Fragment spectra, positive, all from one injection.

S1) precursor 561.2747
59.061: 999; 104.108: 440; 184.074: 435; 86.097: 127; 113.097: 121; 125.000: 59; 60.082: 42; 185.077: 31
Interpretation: By mass alone: 104.108 C5H14NO+, 86.097 C5H12N+, 59.061 C2H7N2+. No formula scored well. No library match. It comes off at 160 s.

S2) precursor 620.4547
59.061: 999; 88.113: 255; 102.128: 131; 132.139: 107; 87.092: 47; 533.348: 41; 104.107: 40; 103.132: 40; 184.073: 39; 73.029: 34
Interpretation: By mass alone: 132.139 C7H18NO+, 102.128 C6H16N+, 88.113 C5H14N+, 59.061 C2H7N2+. No formula scored well. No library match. It comes off at 211 s.

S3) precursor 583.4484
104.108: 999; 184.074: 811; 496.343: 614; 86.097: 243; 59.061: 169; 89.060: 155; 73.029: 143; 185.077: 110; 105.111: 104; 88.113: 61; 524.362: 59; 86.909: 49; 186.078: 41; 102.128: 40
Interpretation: By mass alone: 104.108 C5H14NO+, 89.060 C4H9O2+, 88.113 C5H14N+, 86.097 C5H12N+, 73.029 C3H5O2+, 59.061 C2H7N2+. Formula candidates: C36H59N2O4+ (78% of fragment height). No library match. It comes off at 235 s.

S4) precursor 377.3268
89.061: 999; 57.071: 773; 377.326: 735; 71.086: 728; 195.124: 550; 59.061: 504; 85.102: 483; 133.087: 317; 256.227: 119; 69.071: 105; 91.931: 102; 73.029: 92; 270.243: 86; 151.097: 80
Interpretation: C21H45O5+; most likely C21H44O5 as [M+H]+. No structure assigned. Confidence 0.72. It comes off at 241 s.
Possible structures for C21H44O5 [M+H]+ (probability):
  2-[2-[2-(2-tridecoxyethoxy)ethoxy]ethoxy]ethanol, CCCCCCCCCCCCCOCCOCCOCCOCCO 0.44
  not listed 0.56
Peak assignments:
  57.071 = C4H9+
  69.071 = C5H9+
  71.086 = C5H11+
  73.029 = C3H5O2+
  85.102 = C6H13+
  151.097 = C6H15O4+
  195.124 = C8H19O5+
  377.326 = C21H45O5+ (precursor)

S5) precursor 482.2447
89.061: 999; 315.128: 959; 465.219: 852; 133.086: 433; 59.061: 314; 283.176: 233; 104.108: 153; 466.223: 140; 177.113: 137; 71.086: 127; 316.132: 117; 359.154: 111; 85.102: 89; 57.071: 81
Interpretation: Ion formula probably C23H42Cl2NO5+. Confidence 0.69. It comes off at 254 s.
Possible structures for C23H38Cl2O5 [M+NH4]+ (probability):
  CCCCCCCCCc1cc(Cl)c(OCCOCCOCCOCCO)c(Cl)c1 (in silico) 0.16
  not listed 0.84
Peak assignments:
  57.071 = C4H9+
  71.086 = C5H11+
  85.102 = C6H13+
  465.219 = C23H39Cl2O5+

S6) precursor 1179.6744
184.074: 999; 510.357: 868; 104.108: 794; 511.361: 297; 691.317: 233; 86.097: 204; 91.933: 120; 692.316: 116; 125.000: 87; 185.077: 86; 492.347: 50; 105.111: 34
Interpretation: By mass alone: 104.108 C5H14NO+, 86.097 C5H12N+. No formula scored well. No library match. It comes off at 263 s.

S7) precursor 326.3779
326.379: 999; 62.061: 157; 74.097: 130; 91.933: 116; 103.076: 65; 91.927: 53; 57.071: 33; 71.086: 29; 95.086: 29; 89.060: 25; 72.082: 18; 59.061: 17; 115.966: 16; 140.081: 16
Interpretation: By mass alone: 95.086 C7H11+, 89.060 C4H9O2+, 74.097 C4H12N+, 72.082 C4H10N+, 71.086 C5H11+, 62.061 C2H8NO+, 59.061 C2H7N2+, 57.071 C4H9+. No formula scored well. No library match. It comes off at 295 s.

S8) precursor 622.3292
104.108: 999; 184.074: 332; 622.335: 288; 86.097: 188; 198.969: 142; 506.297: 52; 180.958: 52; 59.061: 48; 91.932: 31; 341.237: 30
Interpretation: By mass alone: 104.108 C5H14NO+, 86.097 C5H12N+. No formula scored well. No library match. It comes off at 298 s.

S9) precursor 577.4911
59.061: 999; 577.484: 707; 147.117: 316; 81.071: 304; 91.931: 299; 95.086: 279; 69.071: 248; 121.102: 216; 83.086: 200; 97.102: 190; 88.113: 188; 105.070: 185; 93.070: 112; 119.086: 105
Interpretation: By mass alone: 121.102 C9H13+, 119.086 C9H11+, 105.070 C8H9+, 97.102 C7H13+, 95.086 C7H11+, 93.070 C7H9+, 88.113 C5H14N+, 83.086 C6H11+, 81.071 C6H9+, 69.071 C5H9+, 59.061 C2H7N2+. No formula scored well. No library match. It comes off at 350 s.

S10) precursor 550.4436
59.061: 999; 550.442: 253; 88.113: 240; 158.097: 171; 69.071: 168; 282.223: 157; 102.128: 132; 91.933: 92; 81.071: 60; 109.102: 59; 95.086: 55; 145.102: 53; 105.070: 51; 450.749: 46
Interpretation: By mass alone: 158.097 C11H12N+, 109.102 C8H13+, 102.128 C6H16N+, 95.086 C7H11+, 88.113 C5H14N+, 81.071 C6H9+, 69.071 C5H9+, 59.061 C2H7N2+. No formula scored well. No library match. It comes off at 352 s.

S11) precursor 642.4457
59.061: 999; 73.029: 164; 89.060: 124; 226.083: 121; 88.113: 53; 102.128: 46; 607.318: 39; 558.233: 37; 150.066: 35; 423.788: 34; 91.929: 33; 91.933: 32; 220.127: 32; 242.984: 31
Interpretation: By mass alone: 89.060 C4H9O2+, 88.113 C5H14N+, 73.029 C3H5O2+, 59.061 C2H7N2+. No formula scored well. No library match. It comes off at 378 s.

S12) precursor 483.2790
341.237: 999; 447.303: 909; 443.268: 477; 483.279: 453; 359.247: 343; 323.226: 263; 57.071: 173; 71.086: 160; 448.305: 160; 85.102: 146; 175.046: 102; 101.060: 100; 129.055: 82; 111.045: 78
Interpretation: Mass differences fit HCl to 447.303. By mass alone: 85.102 C6H13+, 71.086 C5H11+, 57.071 C4H9+. No formula scored well. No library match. It comes off at 399 s.

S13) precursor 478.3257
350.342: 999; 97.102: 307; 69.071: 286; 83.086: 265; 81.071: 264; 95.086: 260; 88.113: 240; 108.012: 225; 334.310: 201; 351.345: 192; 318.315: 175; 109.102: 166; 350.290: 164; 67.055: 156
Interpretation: By mass alone: 109.102 C8H13+, 97.102 C7H13+, 95.086 C7H11+, 88.113 C5H14N+, 83.086 C6H11+, 81.071 C6H9+, 69.071 C5H9+, 67.055 C5H7+. No formula scored well. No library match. It comes off at 400 s.

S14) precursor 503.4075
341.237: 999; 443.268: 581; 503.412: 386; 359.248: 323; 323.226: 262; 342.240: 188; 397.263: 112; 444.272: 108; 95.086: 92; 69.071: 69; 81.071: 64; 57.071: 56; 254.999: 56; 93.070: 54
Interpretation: By mass alone: 95.086 C7H11+, 93.070 C7H9+, 81.071 C6H9+, 69.071 C5H9+, 57.071 C4H9+. No formula scored well. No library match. It comes off at 404 s.

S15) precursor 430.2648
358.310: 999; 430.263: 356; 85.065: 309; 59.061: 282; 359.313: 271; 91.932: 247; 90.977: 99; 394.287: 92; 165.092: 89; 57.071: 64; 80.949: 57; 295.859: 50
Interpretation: By mass alone: 59.061 C2H7N2+, 57.071 C4H9+. No formula scored well. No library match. It comes off at 438 s.

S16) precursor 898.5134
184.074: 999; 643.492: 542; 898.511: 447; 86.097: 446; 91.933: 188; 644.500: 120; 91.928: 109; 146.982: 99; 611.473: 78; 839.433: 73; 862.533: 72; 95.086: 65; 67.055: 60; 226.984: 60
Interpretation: By mass alone: 95.086 C7H11+, 86.097 C5H12N+, 67.055 C5H7+. No formula scored well. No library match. It comes off at 450 s.

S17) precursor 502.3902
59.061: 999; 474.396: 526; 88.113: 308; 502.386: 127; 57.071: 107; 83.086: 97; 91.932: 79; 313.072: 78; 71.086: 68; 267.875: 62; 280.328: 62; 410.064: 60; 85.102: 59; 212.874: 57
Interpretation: Mass differences fit CO to 474.396. By mass alone: 88.113 C5H14N+, 85.102 C6H13+, 83.086 C6H11+, 71.086 C5H11+, 59.061 C2H7N2+, 57.071 C4H9+. No formula scored well. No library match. It comes off at 453 s.

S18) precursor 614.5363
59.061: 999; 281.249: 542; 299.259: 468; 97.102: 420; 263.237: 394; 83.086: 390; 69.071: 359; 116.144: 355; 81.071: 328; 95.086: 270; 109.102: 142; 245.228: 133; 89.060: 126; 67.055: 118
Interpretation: Ion formula probably C36H72NO6+. Confidence 0.68. It comes off at 469 s.
Peak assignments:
  67.055 = C5H7+
  69.071 = C5H9+
  81.071 = C6H9+
  83.086 = C6H11+
  95.086 = C7H11+
  97.102 = C7H13+
  109.102 = C8H13+
  245.228 = C18H29+
  263.237 = C18H31O+
  281.249 = C18H33O2+
  299.259 = C18H35O3+

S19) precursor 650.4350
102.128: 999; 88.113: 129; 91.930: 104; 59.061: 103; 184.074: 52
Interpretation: By mass alone: 102.128 C6H16N+, 88.113 C5H14N+, 59.061 C2H7N2+. No formula scored well. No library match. It comes off at 487 s.

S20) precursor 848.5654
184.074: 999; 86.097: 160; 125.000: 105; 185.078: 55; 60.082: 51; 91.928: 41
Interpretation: By mass alone: 86.097 C5H12N+, 60.082 C3H10N+. No formula scored well. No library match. It comes off at 571 s.

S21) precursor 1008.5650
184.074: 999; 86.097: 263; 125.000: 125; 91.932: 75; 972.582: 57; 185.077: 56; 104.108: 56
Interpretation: By mass alone: 104.108 C5H14NO+, 86.097 C5H12N+. No formula scored well. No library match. It comes off at 625 s.

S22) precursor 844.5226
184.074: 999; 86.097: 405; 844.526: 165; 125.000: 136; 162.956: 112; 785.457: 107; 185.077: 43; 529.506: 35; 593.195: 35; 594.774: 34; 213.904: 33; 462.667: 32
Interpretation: Mass differences fit C3H9N to 785.457. By mass alone: 86.097 C5H12N+. No formula scored well. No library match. It comes off at 669 s.

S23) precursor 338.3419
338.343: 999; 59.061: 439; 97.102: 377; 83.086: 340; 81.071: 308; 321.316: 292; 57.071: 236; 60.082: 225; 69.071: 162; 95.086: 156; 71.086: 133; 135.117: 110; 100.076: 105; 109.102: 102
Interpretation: C22H44NO+; most likely C22H43NO as [M+H]+. No structure assigned. Confidence 0.79. It comes off at 687 s.
Peak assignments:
  57.071 = C4H9+
  60.082 = C3H10N+
  69.071 = C5H9+
  71.086 = C5H11+
  81.071 = C6H9+
  83.086 = C6H11+
  95.086 = C7H11+
  97.102 = C7H13+
  100.076 = C5H10NO+
  109.102 = C8H13+
  135.117 = C10H15+
  321.316 = C22H41O+
  338.343 = C22H44NO+ (precursor)

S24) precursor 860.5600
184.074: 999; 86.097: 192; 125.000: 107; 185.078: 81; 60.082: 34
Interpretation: Ion formula probably C43H84NNaO12P+. This ion alone may not settle the call. Confidence 0.56. It comes off at 749 s.
Peak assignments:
  86.097 = C5H12N+

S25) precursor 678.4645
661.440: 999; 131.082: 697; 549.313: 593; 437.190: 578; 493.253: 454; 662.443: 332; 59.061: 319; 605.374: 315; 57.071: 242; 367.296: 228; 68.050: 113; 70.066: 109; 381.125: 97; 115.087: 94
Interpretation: Mass differences fit NH3 to 661.440. By mass alone: 115.087 C5H11N2O+, 70.066 C4H8N+, 68.050 C4H6N+, 59.061 C2H7N2+, 57.071 C4H9+. Formula candidates: C44H60N3O3+ (89% of fragment height). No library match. It comes off at 759 s.

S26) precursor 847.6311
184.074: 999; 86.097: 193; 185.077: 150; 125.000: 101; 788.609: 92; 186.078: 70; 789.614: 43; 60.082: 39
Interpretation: Tentatively the lipid PS 40:1 (C46H88NO10P, [M+H]+). The selected precursor is its M+1 isotope peak. Confidence 0.62. It comes off at 779 s.

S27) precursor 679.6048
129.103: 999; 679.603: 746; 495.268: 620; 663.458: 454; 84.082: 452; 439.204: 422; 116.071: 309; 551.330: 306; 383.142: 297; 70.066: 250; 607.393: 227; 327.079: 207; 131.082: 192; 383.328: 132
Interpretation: Ion formula probably C41H79N2O5+. This scan alone may not settle the call. It comes off at 779 s.

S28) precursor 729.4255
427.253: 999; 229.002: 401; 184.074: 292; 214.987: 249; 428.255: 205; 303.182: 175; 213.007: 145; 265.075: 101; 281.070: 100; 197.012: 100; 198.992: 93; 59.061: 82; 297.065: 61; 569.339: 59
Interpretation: By mass alone: 59.061 C2H7N2+. No formula scored well. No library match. It comes off at 797 s.

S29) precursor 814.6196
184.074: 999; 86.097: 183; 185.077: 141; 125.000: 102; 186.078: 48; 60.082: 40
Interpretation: Tentatively the lipid PC 38:3 (C46H86NO8P, [M+H]+). The selected precursor is its M+2 isotope peak. Confidence 0.51. It comes off at 809 s.

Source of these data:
Species: Homo sapiens
Instrument: Q-Exactive
Preparation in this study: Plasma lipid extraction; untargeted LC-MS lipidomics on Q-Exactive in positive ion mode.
Method: positive mode LC-MS, Q-Exactive
Clinical group: normal control
Material: plasma
Study: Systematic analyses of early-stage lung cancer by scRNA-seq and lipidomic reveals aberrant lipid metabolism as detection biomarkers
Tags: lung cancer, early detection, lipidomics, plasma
